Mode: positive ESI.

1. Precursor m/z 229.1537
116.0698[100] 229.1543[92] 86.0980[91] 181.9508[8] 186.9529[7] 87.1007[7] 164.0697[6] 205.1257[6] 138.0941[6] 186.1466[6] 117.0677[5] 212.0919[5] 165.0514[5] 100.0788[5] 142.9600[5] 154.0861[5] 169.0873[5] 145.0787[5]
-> Likely formula C11H20N2O3 ([M+H]+, ion C11H21N2O3+). A better scan would help confirm this. Retention time: 2.1 min.
Possible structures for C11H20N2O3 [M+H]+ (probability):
H-Ile-Pro-OH, CCC(C)C(N)C(=O)N1CCCC1C(=O)O 0.09
Leucylproline, CC(C)CC(N)C(=O)N1CCCC1C(=O)O 0.07
something else 0.84
Peaks:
116.0698: C5H10NO2+
154.0861: C8H12NO2+
229.1543: C11H21N2O3+ (precursor)

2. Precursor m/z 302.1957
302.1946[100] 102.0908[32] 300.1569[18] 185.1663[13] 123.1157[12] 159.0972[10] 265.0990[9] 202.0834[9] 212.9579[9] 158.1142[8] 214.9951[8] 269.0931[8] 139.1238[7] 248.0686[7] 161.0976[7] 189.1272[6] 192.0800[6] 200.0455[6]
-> Ion formula probably C15H28NO5+. A better scan would help confirm this. Retention time: 2.1 min.

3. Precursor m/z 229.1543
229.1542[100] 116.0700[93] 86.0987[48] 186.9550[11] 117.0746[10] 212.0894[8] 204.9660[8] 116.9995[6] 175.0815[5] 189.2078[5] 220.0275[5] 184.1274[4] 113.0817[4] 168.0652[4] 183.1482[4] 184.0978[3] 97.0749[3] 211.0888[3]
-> Likely formula C11H20N2O3 ([M+H]+, ion C11H21N2O3+). Class: Carboxylic acids and derivatives. A better scan would help confirm this. Retention time: 2.1 min.
Possible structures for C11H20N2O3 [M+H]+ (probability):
H-Ile-Pro-OH, CCC(C)C(N)C(=O)N1CCCC1C(=O)O 0.09
Leucylproline, CC(C)CC(N)C(=O)N1CCCC1C(=O)O 0.07
something else 0.84
Peaks:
116.0700: C5H10NO2+
229.1542: C11H21N2O3+ (precursor)

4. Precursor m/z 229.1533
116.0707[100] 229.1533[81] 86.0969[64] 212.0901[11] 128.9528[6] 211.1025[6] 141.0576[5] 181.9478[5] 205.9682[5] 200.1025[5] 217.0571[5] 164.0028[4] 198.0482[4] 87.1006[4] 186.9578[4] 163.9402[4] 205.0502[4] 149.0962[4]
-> Likely formula C11H20N2O3 ([M+H]+, ion C11H21N2O3+). Class: Carboxylic acids and derivatives. A better scan would help confirm this. Retention time: 2.1 min.
Possible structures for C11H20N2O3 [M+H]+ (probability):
H-Ile-Pro-OH, CCC(C)C(N)C(=O)N1CCCC1C(=O)O 0.06
Leucylproline, CC(C)CC(N)C(=O)N1CCCC1C(=O)O 0.05
something else 0.89
Peaks:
86.0969: C5H12N+
116.0707: C5H10NO2+
229.1533: C11H21N2O3+ (precursor)

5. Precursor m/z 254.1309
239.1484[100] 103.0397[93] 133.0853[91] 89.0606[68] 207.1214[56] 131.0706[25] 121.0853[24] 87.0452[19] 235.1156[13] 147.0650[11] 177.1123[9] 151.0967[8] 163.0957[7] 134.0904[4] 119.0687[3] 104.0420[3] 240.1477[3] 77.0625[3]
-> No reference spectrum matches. Formula: undetermined. Retention time: 2.2 min.

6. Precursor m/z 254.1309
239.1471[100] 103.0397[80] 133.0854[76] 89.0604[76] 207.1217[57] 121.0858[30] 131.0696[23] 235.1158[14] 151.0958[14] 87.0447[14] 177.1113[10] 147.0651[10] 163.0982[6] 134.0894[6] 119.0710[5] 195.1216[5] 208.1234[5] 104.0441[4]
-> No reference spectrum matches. Formula: undetermined. Retention time: 2.2 min.

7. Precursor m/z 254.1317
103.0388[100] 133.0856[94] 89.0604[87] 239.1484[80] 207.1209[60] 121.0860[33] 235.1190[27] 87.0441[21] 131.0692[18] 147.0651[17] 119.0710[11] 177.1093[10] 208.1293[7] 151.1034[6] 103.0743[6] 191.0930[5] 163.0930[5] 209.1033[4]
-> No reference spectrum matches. Formula: undetermined. Retention time: 2.2 min.

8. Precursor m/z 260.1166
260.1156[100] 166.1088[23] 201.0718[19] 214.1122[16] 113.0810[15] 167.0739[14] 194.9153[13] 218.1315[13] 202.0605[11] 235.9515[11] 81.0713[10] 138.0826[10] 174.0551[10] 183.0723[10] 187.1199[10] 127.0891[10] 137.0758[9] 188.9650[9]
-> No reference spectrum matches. Formula: undetermined. Small ions: 113.0810 C4H9N4+. Retention time: 2.3 min.

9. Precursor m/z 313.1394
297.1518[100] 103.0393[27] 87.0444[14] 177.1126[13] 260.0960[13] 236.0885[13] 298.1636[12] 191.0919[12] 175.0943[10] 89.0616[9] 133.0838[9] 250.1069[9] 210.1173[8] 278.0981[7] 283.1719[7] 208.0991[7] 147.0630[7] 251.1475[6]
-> Ion formula C14H21N2O6+; adduct and structure open. This ion alone may not settle the call. Much of the strong signal is not assigned to this ion. Retention time: 2.3 min.

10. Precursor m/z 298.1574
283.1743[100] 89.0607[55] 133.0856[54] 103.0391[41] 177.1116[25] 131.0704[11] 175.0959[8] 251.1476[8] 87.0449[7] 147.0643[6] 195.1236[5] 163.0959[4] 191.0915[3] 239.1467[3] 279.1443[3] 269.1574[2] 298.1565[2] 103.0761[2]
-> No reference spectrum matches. Formula: undetermined. Small ions: 87.0449 C4H7O2+. Retention time: 2.4 min.

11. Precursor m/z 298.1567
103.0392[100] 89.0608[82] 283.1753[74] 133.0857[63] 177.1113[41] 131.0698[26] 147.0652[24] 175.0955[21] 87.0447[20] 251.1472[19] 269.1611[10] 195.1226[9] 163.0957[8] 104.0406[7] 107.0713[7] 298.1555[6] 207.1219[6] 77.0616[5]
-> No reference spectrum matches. Formula: undetermined. Small ions: 87.0447 C4H7O2+. Retention time: 2.4 min.

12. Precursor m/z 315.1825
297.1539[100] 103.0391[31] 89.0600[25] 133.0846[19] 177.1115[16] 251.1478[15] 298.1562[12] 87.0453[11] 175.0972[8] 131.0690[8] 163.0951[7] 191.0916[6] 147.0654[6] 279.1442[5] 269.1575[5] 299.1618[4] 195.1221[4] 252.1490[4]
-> Reads as magnesium adduct ion (MgC15H31O3S+). Retention time: 2.4 min.

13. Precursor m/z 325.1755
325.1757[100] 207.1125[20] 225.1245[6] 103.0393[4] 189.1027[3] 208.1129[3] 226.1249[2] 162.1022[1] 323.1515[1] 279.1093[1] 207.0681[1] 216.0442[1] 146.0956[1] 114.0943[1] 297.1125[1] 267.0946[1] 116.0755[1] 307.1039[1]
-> Ion formula probably C16H25N2O5+. Retention time: 2.4 min.
Peaks:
103.0393: C4H7O3+
146.0956: C10H12N+
189.1027: C11H13N2O+
207.1125: C11H15N2O2+
325.1757: C16H25N2O5+ (precursor)

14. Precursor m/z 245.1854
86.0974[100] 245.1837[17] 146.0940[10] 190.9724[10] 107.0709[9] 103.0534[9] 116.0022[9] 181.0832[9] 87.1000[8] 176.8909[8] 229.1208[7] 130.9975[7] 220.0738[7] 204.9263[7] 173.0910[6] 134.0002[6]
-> Likely formula C12H24N2O3 ([M+H]+, ion C12H25N2O3+). Retention time: 2.4 min.

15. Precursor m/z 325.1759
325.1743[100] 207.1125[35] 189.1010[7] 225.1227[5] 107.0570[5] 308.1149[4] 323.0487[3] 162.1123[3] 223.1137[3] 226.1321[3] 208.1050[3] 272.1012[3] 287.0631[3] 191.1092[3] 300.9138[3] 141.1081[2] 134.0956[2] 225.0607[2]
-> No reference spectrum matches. Ranked ion formulas (unconfirmed): C16H25N2O5+ 0.16. Small ions: 134.0956 C9H12N+. Retention time: 2.4 min.

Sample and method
Source: Homo sapiens
Mass spectrometer: maXis
Preparation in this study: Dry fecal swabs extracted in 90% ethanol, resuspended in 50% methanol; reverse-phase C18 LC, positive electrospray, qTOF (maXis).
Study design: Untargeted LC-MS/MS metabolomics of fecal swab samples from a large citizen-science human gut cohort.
Material: feces
Extract: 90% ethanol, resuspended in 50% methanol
Clinical group: unhealthy (not otherwise specified)
Title: AmericanGut3K dataset
Keywords: Fecal
